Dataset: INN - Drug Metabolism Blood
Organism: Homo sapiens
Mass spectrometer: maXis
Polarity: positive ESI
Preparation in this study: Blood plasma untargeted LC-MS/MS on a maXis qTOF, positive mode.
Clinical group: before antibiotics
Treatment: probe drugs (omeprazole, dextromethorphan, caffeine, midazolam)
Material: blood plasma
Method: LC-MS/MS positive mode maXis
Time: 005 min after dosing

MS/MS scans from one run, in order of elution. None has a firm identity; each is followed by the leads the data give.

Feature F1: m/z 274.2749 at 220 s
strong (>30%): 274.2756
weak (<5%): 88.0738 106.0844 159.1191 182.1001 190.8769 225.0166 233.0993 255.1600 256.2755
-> Tentative composition C16H36NO2+.

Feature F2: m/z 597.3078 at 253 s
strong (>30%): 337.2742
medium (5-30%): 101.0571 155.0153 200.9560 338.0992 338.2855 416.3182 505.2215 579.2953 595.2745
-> Tentatively the lipid LPI 18:2 (C27H49O12P, [M+H]+). A better scan would help confirm this. (p = 0.53).
Fragment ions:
  337.2742 C21H37O3+
  579.2953 C27H48O11P+

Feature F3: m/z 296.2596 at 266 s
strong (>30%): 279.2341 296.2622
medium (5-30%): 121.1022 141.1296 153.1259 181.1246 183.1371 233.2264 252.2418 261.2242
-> Tentative composition C18H34NO2+. (p = 0.76).
Fragment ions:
  121.1022 C9H13+
  153.1259 C10H17O+
  183.1371 C11H19O2+
  233.2264 C17H29+
  261.2242 C18H29O+
  279.2341 C18H31O2+
